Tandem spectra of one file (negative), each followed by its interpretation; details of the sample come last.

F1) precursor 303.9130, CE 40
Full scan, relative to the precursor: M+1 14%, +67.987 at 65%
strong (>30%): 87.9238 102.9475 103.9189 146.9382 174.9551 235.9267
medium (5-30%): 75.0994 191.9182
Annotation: Reads as inorganic or metal-containing ion. (p = 0.80). Elutes at 3.6 min.

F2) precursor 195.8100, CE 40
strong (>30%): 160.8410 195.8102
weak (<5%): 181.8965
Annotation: Reads as inorganic or metal-containing ion. (p = 0.80). Elutes at 3.6 min.

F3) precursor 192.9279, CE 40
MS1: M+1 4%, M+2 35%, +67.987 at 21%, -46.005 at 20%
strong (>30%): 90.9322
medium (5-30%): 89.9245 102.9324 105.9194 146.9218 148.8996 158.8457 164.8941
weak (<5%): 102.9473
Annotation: Reads as inorganic or metal-containing ion. (p = 0.80). Elutes at 3.6 min.

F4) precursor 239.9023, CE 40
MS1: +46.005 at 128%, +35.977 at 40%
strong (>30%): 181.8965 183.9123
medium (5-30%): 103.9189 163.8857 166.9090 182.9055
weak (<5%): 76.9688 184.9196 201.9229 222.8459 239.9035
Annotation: Reads as inorganic or metal-containing ion. (p = 0.80). Elutes at 3.6 min.

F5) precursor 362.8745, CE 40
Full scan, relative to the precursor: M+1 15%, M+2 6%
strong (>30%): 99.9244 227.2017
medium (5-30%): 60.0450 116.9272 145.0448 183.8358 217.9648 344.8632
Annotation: Reads as inorganic or metal-containing ion. (p = 0.65). Elutes at 3.6 min.

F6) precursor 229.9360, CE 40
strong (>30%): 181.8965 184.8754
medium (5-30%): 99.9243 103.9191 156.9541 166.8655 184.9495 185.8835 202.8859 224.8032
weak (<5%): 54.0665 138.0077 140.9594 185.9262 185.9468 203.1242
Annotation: Reads as inorganic or metal-containing ion. (p = 0.80) The spectrum may be mixed. Elutes at 3.6 min.

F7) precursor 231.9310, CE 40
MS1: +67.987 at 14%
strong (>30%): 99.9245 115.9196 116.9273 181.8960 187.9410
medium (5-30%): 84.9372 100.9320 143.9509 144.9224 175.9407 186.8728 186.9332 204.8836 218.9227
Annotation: Reads as inorganic or metal-containing ion. (p = 0.80). Elutes at 3.6 min.

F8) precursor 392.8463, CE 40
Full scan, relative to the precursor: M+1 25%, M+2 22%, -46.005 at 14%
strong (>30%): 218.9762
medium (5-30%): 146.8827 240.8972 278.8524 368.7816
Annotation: Reads as inorganic or metal-containing ion. (p = 0.65). Elutes at 3.6 min.

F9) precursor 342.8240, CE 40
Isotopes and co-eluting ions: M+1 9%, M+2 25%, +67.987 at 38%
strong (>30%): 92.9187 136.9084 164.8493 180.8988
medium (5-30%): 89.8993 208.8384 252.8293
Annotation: Reads as inorganic or metal-containing ion. (p = 0.80). Elutes at 3.6 min.

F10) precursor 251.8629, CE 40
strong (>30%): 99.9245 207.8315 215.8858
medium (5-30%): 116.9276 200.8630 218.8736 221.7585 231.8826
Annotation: Reads as inorganic or metal-containing ion. (p = 0.80) The spectrum may be mixed. Elutes at 3.6 min.

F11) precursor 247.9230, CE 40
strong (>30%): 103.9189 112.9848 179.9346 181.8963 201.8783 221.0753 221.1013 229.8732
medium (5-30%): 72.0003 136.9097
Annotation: Reads as inorganic or metal-containing ion. (p = 0.80) The spectrum may be mixed. Elutes at 3.6 min.

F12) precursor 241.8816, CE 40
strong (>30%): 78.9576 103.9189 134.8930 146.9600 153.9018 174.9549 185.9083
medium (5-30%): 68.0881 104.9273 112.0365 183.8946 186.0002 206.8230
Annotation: Reads as inorganic or metal-containing ion. (p = 0.80) The spectrum may be mixed. Elutes at 3.6 min.

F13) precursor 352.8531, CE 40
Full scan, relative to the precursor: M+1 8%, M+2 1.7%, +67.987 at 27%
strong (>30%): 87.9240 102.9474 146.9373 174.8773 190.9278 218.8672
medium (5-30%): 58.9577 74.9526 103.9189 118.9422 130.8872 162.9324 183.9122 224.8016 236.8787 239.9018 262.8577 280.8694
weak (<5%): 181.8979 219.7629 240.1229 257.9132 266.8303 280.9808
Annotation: Reads as inorganic or metal-containing ion. (p = 0.80). Elutes at 3.6 min.

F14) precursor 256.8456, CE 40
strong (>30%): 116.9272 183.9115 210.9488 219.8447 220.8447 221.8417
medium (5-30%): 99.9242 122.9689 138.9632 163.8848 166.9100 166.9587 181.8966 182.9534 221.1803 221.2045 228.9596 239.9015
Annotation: Reads as inorganic or metal-containing ion. (p = 0.80) The spectrum may be mixed. Elutes at 3.6 min.

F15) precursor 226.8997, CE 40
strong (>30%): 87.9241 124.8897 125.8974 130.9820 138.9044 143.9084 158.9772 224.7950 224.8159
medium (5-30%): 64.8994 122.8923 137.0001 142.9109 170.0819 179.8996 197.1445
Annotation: Reads as inorganic or metal-containing ion. (p = 0.80) The spectrum may be mixed. Elutes at 3.6 min.

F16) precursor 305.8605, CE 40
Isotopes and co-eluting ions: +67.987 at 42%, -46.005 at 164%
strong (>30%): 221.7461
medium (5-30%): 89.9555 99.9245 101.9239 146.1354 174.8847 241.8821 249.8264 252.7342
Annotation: Reads as inorganic or metal-containing ion. (p = 0.65). Elutes at 3.6 min.

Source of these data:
Organism: Edwardsiella tarda
Acquired on: Agilent 6470A
This injection: material: Bacterial cells; treatment: control (no arginine); time: 5 h; medium: M9 minimal medium; strain: ATCC 15947; sample source: Wild-type
Data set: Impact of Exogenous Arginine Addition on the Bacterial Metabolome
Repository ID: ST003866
